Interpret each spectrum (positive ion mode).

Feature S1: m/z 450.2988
57.070:0.08 C4H9+ / 67.055:0.07 C5H7+ / 69.070:0.08 C5H9+ / 79.054:0.05 C6H7+ / 81.070:0.11 C6H9+ / 83.049:0.05 C5H7O+ / 83.085:0.04 C6H11+ / 93.070:0.07 C7H9+ / 95.086:0.15 C7H11+ / 105.070:0.06 C8H9+ / 107.086:0.06 C8H11+ / 109.101:0.11 C8H13+ / 112.076:0.06 C6H10NO+ / 119.085:0.07 C9H11+ / 121.101:0.12 / 133.101:0.07 C10H13+ / 140.107:0.12 C8H14NO+ / 142.159:1.00 C9H20N+ / 147.117:0.05 C11H15+ / 161.132:0.05 C12H17+ / 175.148:0.06 C13H19+ / 185.132:0.07 C14H17+ / 188.068:0.04 / 188.165:0.46 C10H22NO2+ / 338.176:0.07 C21H24NO3+ / 350.211:0.05 C23H28NO2+ / 394.238:0.09 C25H32NO3+ / 422.307:0.07
Interpretation: Tentative composition C29H40NO3+. A better scan would help confirm this. (p = 0.74). Retention time: 7.9 min.

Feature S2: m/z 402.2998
81.070:0.05 C6H9+ / 120.081:1.00 C8H10N+ / 166.086:0.68 C9H12NO2+ / 402.299:0.16 C25H40NO3+ precursor
Interpretation: Tentatively the lipid FA 16:1 amide of phenylalanine (C25H39NO3, [M+H]+). (p = 0.68). Retention time: 7.7 min.

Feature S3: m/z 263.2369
57.070:0.14 C4H9+ / 67.055:0.36 C5H7+ / 69.070:0.12 C5H9+ / 79.054:0.10 C6H7+ / 81.070:0.65 C6H9+ / 83.086:0.14 C6H11+ / 91.054:0.10 C7H7+ / 93.070:0.20 C7H9+ / 95.085:0.69 C7H11+ / 97.101:0.09 C7H13+ / 105.070:0.12 C8H9+ / 107.085:0.19 C8H11+ / 109.101:0.48 C8H13+ / 119.085:0.19 C9H11+ / 121.101:0.25 / 123.117:0.22 C9H15+ / 133.101:0.26 C10H13+ / 135.117:0.19 C10H15+ / 137.132:0.11 C10H17+ / 147.117:0.22 C11H15+ / 149.132:0.15 C11H17+ / 161.132:0.19 C12H17+ / 163.148:0.12 C12H19+ / 175.148:0.13 C13H19+ / 177.164:0.09 C13H21+ / 189.164:0.10 C14H21+ / 245.226:0.65 C18H29+ / 263.237:1.00 C18H31O+ precursor
Interpretation: Composition C18H31O+; not identified further. Class: Fatty Acyls. (p = 1.00). Retention time: 7.9 min.

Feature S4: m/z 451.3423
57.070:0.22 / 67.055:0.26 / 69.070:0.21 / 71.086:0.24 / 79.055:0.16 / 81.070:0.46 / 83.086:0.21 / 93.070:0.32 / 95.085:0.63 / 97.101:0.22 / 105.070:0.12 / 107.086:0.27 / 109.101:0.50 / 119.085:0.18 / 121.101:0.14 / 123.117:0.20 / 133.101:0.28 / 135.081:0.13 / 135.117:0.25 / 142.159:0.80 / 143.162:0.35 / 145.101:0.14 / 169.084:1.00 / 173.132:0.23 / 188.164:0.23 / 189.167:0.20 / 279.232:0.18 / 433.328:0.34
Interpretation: By mass alone: 173.132 C13H17+, 145.101 C11H13+, 142.159 C9H20N+, 135.117 C10H15+, 135.081 C9H11O+, 133.101 C10H13+, 123.117 C9H15+, 119.085 C9H11+, 109.101 C8H13+, 107.086 C8H11+, 105.070 C8H9+, 97.101 C7H13+, 95.085 C7H11+, 93.070 C7H9+, 83.086 C6H11+, 81.070 C6H9+, 79.055 C6H7+, 71.086 C5H11+, 69.070 C5H9+, 67.055 C5H7+, 57.070 C4H9+. Retention time: 7.8 min.

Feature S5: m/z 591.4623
55.055:0.24 C4H7+ / 57.034:0.30 C3H5O+ / 67.054:0.25 C5H7+ / 81.070:0.39 C6H9+ / 83.086:0.22 C6H11+ / 93.070:0.42 C7H9+ / 95.085:0.68 C7H11+ / 107.085:0.29 C8H11+ / 109.101:0.43 C8H13+ / 113.096:0.45 C7H13O+ / 121.101:0.37 / 123.117:0.23 C9H15+ / 133.101:0.68 C10H13+ / 135.117:0.32 C10H15+ / 137.132:0.59 C10H17+ / 139.111:0.22 C9H15O+ / 141.091:0.25 C8H13O2+ / 149.132:0.21 C11H17+ / 151.112:0.64 C10H15O+ / 161.132:0.23 C12H17+ / 177.163:0.26 C13H21+ / 179.143:0.30 C12H19O+ / 195.174:0.23 C13H23O+ / 201.164:0.22 C15H21+ / 219.174:0.50 C15H23O+ / 237.185:1.00 C15H25O2+ / 277.216:0.22 C18H29O2+ / 281.296:0.27
Interpretation: Tentative composition C36H63O6+. A better scan would help confirm this. (p = 0.89). Retention time: 8.0 min.

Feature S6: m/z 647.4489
119.855:0.05 / 130.897:0.05 / 195.099:0.97 C9H16NaO3+ / 207.099:0.08 C10H16NaO3+ / 221.115:1.00 C11H18NaO3+ / 235.130:0.10 C12H20NaO3+ / 239.997:0.05 / 249.147:0.09 / 250.117:0.39 / 251.123:0.09 / 263.126:0.13 C13H20NaO4+ / 265.104:0.05 C12H18NaO5+ / 319.224:0.25 C18H32NaO3+ / 321.241:0.10 C20H33O3+ / 335.219:0.18 C18H32NaO4+ / 349.200:0.22 C20H29O5+ / 351.216:0.08 C20H31O5+ / 475.331:0.05 / 647.448:0.17 C36H64NaO8+ precursor
Interpretation: Tentative composition C36H64NaO8+. Another ion of the same compound would help confirm this. (p = 0.71). Retention time: 8.1 min.

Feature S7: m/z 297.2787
55.055:0.34 C4H7+ / 57.070:0.73 C4H9+ / 67.055:0.40 C5H7+ / 69.070:1.00 C5H9+ / 71.086:0.47 C5H11+ / 81.070:0.89 C6H9+ / 83.086:0.88 C6H11+ / 85.101:0.29 C6H13+ / 93.070:0.44 C7H9+ / 95.085:0.87 C7H11+ / 97.065:0.28 C6H9O+ / 97.101:0.81 C7H13+ / 107.085:0.50 C8H11+ / 109.101:0.55 C8H13+ / 111.080:0.23 C7H11O+ / 111.117:0.38 C8H15+ / 121.101:0.70 / 123.117:0.28 C9H15+ / 125.096:0.23 C8H13O+ / 135.117:0.78 C10H15+ / 139.112:0.19 C9H15O+ / 149.132:0.59 C11H17+ / 153.128:0.17 C10H17O+ / 163.148:0.36 C12H19+ / 177.164:0.23 / 191.179:0.17 / 247.242:0.86 C18H31+ / 265.253:0.58 C18H33O+
Interpretation: Tentatively the lipid FA 18:1 methyl ester (C19H36O2, [M+H]+). (p = 0.65). Retention time: 8.0 min.

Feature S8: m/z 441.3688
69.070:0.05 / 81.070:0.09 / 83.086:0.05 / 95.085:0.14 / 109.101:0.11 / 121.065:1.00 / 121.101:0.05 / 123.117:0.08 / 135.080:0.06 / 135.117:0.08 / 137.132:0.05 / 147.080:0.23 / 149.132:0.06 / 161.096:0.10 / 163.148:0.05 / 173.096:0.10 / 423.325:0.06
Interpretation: By mass alone: 163.148 C12H19+, 149.132 C11H17+, 135.117 C10H15+, 135.080 C9H11O+, 123.117 C9H15+, 121.065 C8H9O+, 109.101 C8H13+, 95.085 C7H11+, 81.070 C6H9+, 69.070 C5H9+. Retention time: 7.8 min.

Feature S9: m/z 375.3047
55.055:0.03 C4H7+ / 57.070:0.07 C4H9+ / 69.070:0.26 C5H9+ / 81.070:0.04 C6H9+ / 83.086:0.06 C6H11+ / 86.096:0.03 / 95.085:0.03 C7H11+ / 109.101:0.04 C8H13+ / 123.044:0.53 / 157.100:0.02 C12H13+ / 197.132:0.02 C15H17+ / 209.133:0.04 C16H17+ / 223.147:0.03 C17H19+ / 225.164:0.06 C17H21+ / 235.148:0.03 C18H19+ / 249.164:0.20 C19H21+ / 250.171:0.11 C19H22+• / 375.303:1.00 C28H39+ precursor
Interpretation: Tentative composition C28H39+. (p = 0.76). Retention time: 7.9 min.

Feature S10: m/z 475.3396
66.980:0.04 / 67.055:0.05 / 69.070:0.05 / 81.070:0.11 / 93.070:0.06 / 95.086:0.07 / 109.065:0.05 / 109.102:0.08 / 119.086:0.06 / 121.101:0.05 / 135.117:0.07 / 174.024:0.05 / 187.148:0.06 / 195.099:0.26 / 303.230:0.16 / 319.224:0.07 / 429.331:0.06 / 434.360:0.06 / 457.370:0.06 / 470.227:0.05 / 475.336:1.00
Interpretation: By mass alone: 135.117 C10H15+, 109.065 C7H9O+, 95.086 C7H11+, 93.070 C7H9+, 81.070 C6H9+, 69.070 C5H9+, 67.055 C5H7+. Formula candidates: C27H48NaO5+, score 0.12. Retention time: 8.2 min.

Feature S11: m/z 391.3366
57.070:0.08 C4H9+ / 81.070:0.16 C6H9+ / 83.086:0.08 C6H11+ / 95.086:0.28 C7H11+ / 105.070:0.08 C8H9+ / 107.086:0.14 C8H11+ / 109.101:0.23 C8H13+ / 119.086:0.08 C9H11+ / 121.101:0.17 / 123.117:0.11 C9H15+ / 133.101:0.09 C10H13+ / 135.117:0.11 C10H15+ / 145.101:0.14 C11H13+ / 149.023:0.08 / 157.101:0.13 C12H13+ / 159.116:0.15 C12H15+ / 163.148:0.11 C12H19+ / 173.132:0.11 C13H17+ / 177.164:0.18 C13H21+ / 187.148:0.13 C14H19+ / 199.148:0.34 C15H19+ / 201.164:0.71 C15H21+ / 213.164:0.11 C16H21+ / 215.180:0.14 C16H23+ / 227.179:0.16 C17H23+ / 241.195:0.08 C18H25+ / 253.195:0.08 C19H25+ / 391.336:1.00 C29H43+ precursor
Interpretation: Tentative composition C29H43+. Another ion of the same compound would help confirm this. (p = 0.64). Retention time: 8.2 min.

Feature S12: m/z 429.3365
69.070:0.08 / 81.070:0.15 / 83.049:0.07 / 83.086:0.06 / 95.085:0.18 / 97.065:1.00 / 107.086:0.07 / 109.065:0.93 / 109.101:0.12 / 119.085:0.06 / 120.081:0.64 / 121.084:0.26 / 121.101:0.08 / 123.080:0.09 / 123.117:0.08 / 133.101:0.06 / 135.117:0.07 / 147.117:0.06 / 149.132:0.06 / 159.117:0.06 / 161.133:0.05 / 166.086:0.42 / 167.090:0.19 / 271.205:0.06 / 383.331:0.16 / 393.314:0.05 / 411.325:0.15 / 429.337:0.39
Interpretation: Losses from the precursor: H2O to 411.325, CH2O2 to 383.331. By mass alone: 166.086 C9H12NO2+, 161.133 C12H17+, 159.117 C12H15+, 149.132 C11H17+, 147.117 C11H15+, 135.117 C10H15+, 133.101 C10H13+, 123.117 C9H15+, 123.080 C8H11O+, 120.081 C8H10N+, 119.085 C9H11+, 109.101 C8H13+, 109.065 C7H9O+, 107.086 C8H11+, 97.065 C6H9O+, 95.085 C7H11+, 83.086 C6H11+, 83.049 C5H7O+, 81.070 C6H9+, 69.070 C5H9+. Commonly read as 120.081 (phenylalanine immonium), though other structures fit. Retention time: 7.9 min.

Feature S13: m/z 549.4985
67.054:0.02 C5H7+ / 81.070:0.03 C6H9+ / 90.977:0.05 / 107.085:0.02 C8H11+ / 305.296:0.03 C20H37N2+ / 323.965:0.03 / 433.379:0.13 C27H49N2O2+ / 513.474:0.03 / 531.488:0.46 C34H63N2O2+ / 532.494:0.03 / 549.499:1.00 C34H65N2O3+ precursor
Interpretation: [M+H]+ of C34H64N2O3; a weak lead is CCCCCCCCCCCCC(O)C1CCC(C(O)CCCCCCCCCCCCc2ccnn2C)O1 or something close to it. (p = 0.50). Retention time: 7.8 min.
Candidates for C34H64N2O3 [M+H]+, with the chance of each: CCCCCCCCCCCCC(O)C1CCC(C(O)CCCCCCCCCCCCc2ccnn2C)O1 (38%); CCCCCCCCCCCCC(O)C1CCC(C(O)CCCCCCCCCCCCc2cnn(C)c2)O1 (7%); none of these (55%)

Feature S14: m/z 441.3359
69.070:0.54 C5H9+ / 81.070:0.54 C6H9+ / 83.086:0.35 C6H11+ / 93.070:0.25 C7H9+ / 95.085:0.93 C7H11+ / 105.070:0.24 C8H9+ / 107.086:0.48 C8H11+ / 109.101:0.87 C8H13+ / 119.086:0.29 C9H11+ / 121.065:1.00 C8H9O+ / 121.101:0.57 / 123.117:0.47 C9H15+ / 133.101:0.40 C10H13+ / 135.117:0.64 C10H15+ / 145.101:0.30 C11H13+ / 147.080:0.25 C10H11O+ / 147.117:0.39 C11H15+ / 149.132:0.48 C11H17+ / 159.117:0.28 C12H15+ / 161.094:0.25 / 161.132:0.31 C12H17+ / 163.148:0.27 C12H19+ / 173.132:0.26 C13H17+ / 175.148:0.35 C13H19+ / 187.148:0.26 C14H19+ / 189.165:0.28 C14H21+ / 203.179:0.25 C15H23+ / 423.363:0.27
Interpretation: Composition C29H45O3+; not identified further. A better scan would help confirm this. (p = 0.95). Retention time: 7.8 min.

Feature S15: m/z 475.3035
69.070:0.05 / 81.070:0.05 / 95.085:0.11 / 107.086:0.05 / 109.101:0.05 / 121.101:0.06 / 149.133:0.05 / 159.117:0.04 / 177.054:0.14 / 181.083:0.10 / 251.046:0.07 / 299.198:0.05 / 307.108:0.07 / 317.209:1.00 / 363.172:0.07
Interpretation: By mass alone: 109.101 C8H13+, 107.086 C8H11+, 95.085 C7H11+, 69.070 C5H9+. Retention time: 7.7 min.

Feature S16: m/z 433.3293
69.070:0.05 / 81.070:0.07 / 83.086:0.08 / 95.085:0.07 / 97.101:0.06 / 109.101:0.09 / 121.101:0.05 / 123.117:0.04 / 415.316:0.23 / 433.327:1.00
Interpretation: By mass alone: 123.117 C9H15+, 109.101 C8H13+, 97.101 C7H13+, 95.085 C7H11+, 83.086 C6H11+, 81.070 C6H9+, 69.070 C5H9+. Retention time: 8.2 min.

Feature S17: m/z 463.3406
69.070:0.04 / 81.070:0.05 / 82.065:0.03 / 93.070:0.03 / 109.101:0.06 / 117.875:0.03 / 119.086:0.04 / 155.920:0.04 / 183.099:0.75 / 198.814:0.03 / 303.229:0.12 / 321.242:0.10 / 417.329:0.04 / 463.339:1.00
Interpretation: By mass alone: 119.086 C9H11+, 109.101 C8H13+, 81.070 C6H9+. Retention time: 8.2 min.

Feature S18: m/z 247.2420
57.070:0.05 C4H9+ / 67.055:0.11 C5H7+ / 69.070:0.08 C5H9+ / 79.054:0.09 C6H7+ / 81.070:0.21 C6H9+ / 83.086:0.08 C6H11+ / 93.070:0.18 C7H9+ / 95.086:0.23 C7H11+ / 107.086:0.21 C8H11+ / 109.101:0.13 C8H13+ / 121.101:0.38 / 123.117:0.06 C9H15+ / 124.087:1.00 / 135.117:0.39 C10H15+ / 149.133:0.23 C11H17+ / 163.148:0.12 C12H19+ / 165.164:0.04 C12H21+ / 177.164:0.09 C13H21+ / 191.180:0.05 C14H23+ / 229.195:0.11 / 247.242:0.58 C18H31+ precursor
Interpretation: Composition C18H31+; not identified further. (p = 1.00). Retention time: 8.0 min.
Candidates, with the chance of each: octadeca-7,9,12-trien-6-ol, CCCCCC=CCC=CC=CC(O)CCCCC as [M+H-H2O]+ (16%); octadeca-9,12,15-trien-8-ol, CCC=CCC=CCC=CC(O)CCCCCCC as [M+H-H2O]+ (8%); octadeca-3,6,9,12-tetraene, CCC=CCC=CCC=CCC=CCCCCC as [M+H]+ (6%); none of these (70%)

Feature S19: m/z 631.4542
195.100:0.03 C9H16NaO3+ / 317.208:0.06 C18H30NaO3+ / 319.224:0.62 C18H32NaO3+ / 333.206:0.03 C20H29O4+ / 335.219:0.53 C18H32NaO4+ / 337.234:0.04 C18H34NaO4+ / 353.230:0.19 C18H34NaO5+ / 613.445:0.04 C36H62NaO6+ / 631.454:1.00 C36H64NaO7+ precursor
Interpretation: C36H64NaO7+; most likely C36H64O7 as [M+Na]+. No structure assigned. (p = 0.82). Retention time: 8.0 min.

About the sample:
Source given for the study: environmental samples
Instrument: Q Exactive
Method: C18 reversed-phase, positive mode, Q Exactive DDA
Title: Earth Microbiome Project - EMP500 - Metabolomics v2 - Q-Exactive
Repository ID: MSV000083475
